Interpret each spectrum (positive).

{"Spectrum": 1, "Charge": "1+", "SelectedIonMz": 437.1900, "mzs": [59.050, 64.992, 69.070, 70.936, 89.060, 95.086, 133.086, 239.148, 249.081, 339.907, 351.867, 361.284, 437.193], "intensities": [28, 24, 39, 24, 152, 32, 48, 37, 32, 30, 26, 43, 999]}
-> Low-mass fragments fit 133.086 C6H13O3+, 95.086 C7H11+, 89.060 C4H9O2+, 69.070 C5H9+, 59.050 C3H7O+. Commonly read as 133.086 (polyethylene glycol unit), 89.060 (polyethylene glycol unit), though other structures fit. Observed at 5.3 min.

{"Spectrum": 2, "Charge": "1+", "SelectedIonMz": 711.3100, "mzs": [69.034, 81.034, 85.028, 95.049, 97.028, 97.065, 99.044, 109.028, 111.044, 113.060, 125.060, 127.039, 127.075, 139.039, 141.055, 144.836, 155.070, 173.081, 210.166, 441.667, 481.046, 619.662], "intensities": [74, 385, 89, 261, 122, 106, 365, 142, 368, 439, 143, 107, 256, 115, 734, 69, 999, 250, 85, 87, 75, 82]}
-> Tentative formulas, best first: C31H51O18+ (88% of fragment height). Low-mass fragments fit 155.070 C8H11O3+, 141.055 C7H9O3+, 139.039 C7H7O3+, 127.075 C7H11O2+, 127.039 C6H7O3+, 125.060 C7H9O2+, 113.060 C6H9O2+, 111.044 C6H7O2+, 99.044 C5H7O2+, 97.065 C6H9O+, 95.049 C6H7O+, 85.028 C4H5O2+, 81.034 C5H5O+, 69.034 C4H5O+. Observed at 5.4 min.

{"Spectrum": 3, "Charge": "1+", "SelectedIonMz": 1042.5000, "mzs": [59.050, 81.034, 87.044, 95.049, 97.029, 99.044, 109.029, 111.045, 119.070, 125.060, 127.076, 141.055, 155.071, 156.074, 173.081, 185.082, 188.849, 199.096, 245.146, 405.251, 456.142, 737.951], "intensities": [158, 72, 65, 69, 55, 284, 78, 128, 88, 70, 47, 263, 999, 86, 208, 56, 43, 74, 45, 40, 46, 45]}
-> Low-mass fragments fit 155.071 C8H11O3+, 141.055 C7H9O3+, 125.060 C7H9O2+, 119.070 C5H11O3+, 111.045 C6H7O2+, 109.029 C6H5O2+, 99.044 C5H7O2+, 97.029 C5H5O2+, 95.049 C6H7O+, 87.044 C4H7O2+, 81.034 C5H5O+, 59.050 C3H7O+. Observed at 5.5 min.

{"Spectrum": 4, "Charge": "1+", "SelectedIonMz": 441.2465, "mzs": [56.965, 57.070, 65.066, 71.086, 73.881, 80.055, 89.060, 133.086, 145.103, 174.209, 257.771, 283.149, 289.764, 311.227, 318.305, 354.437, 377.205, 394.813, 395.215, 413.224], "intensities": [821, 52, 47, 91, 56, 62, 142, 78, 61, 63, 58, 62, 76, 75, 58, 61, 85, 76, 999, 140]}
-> Low-mass fragments fit 133.086 C6H13O3+, 89.060 C4H9O2+, 71.086 C5H11+, 57.070 C4H9+. Observed at 6.8 min.

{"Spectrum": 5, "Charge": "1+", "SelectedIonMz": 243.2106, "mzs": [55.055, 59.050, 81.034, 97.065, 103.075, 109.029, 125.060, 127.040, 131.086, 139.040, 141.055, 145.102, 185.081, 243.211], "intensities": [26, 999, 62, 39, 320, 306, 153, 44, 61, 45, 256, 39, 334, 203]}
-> Tentative composition C18H27+. This ion alone may not settle the call. Much of the strong signal is not assigned to this ion. Observed at 6.9 min.

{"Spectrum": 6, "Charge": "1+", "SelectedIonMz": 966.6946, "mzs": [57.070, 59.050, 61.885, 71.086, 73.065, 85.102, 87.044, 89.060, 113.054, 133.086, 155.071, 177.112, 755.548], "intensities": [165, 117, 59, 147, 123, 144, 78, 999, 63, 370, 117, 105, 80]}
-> [M+NH4]+ of C47H96O18; a weak lead is CCCCCCCCCCCCCOCCOCCOCCOCCOCCOCCOCCOCCOCCOCCOCCOCCOCCOCCOCCOCCOCCO or something close to it. Observed at 7.0 min.
Annotated peaks: 177.112 = C8H17O4+ | 155.071 = C8H11O3+ | 133.086 = C6H13O3+ | 89.060 = C4H9O2+ | 87.044 = C4H7O2+ | 85.102 = C6H13+ | 73.065 = C4H9O+ | 71.086 = C5H11+ | 59.050 = C3H7O+ | 57.070 = C4H9+
Candidates for C47H96O18 [M+NH4]+, with the chance of each: CCCCCCCCCCCCCOCCOCCOCCOCCOCCOCCOCCOCCOCCOCCOCCOCCOCCOCCOCCOCCOCCO 28% | CC(C)CCCCCCCCCCOCCOCCOCCOCCOCCOCCOCCOCCOCCOCCOCCOCCOCCOCCOCCOCCOCCO 15% | other 57%

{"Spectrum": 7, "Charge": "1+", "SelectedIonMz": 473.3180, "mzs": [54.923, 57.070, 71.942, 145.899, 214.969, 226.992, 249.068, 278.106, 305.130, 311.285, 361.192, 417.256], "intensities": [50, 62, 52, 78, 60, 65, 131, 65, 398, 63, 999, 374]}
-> Likely formula C29H45O3P ([M+H]+, ion C29H46O3P+). Class: Benzene and substituted derivatives. Observed at 9.1 min.
Annotated peaks: 417.256 = C25H38O3P+ | 361.192 = C21H30O3P+ | 305.130 = C17H22O3P+ | 249.068 = C13H14O3P+ | 57.070 = C4H9+
Candidates for C29H45O3P [M+H]+, with the chance of each: CC(C)(C)c1ccc(OP(C)(=O)Oc2ccc(C(C)(C)C)cc2C(C)(C)C)c(C(C)(C)C)c1 25% | bis(2,4-ditert-butylphenyl) methyl phosphite, COP(Oc1ccc(C(C)(C)C)cc1C(C)(C)C)Oc1ccc(C(C)(C)C)cc1C(C)(C)C 14% | Cc1cc(C(C)(C)C)c(OP(O)Oc2ccc(C(C)(C)C)cc2C(C)(C)C)c(C(C)(C)C)c1 11% | other 50%

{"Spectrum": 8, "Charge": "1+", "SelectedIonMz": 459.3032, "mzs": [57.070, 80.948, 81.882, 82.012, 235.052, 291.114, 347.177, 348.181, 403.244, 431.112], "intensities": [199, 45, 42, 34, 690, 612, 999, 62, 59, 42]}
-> Likely formula C28H43O3P ([M+H]+, ion C28H44O3P+). Class: Benzene and substituted derivatives. Observed at 9.1 min.
Annotated peaks: 347.177 = C20H28O3P+ | 291.114 = C16H20O3P+ | 235.052 = C12H12O3P+ | 57.070 = C4H9+
Candidates for C28H43O3P [M+H]+, with the chance of each: bis(2,4-ditert-butylphenyl) hydrogen phosphite, CC(C)(C)c1ccc(OP(O)Oc2ccc(C(C)(C)C)cc2C(C)(C)C)c(C(C)(C)C)c1 49% | bis(3,5-ditert-butylphenyl) hydrogen phosphite, CC(C)(C)c1cc(OP(O)Oc2cc(C(C)(C)C)cc(C(C)(C)C)c2)cc(C(C)(C)C)c1 3% | bis(3,4-ditert-butylphenyl) hydrogen phosphite, CC(C)(C)c1ccc(OP(O)Oc2ccc(C(C)(C)C)c(C(C)(C)C)c2)cc1C(C)(C)C 3% | other 45%

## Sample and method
Organism: Homo sapiens
Acquired on: Q Exactive
Time: waking
Material: saliva
Extract: 80% methanol
Data set: SEED - Saliva Dataset
MassIVE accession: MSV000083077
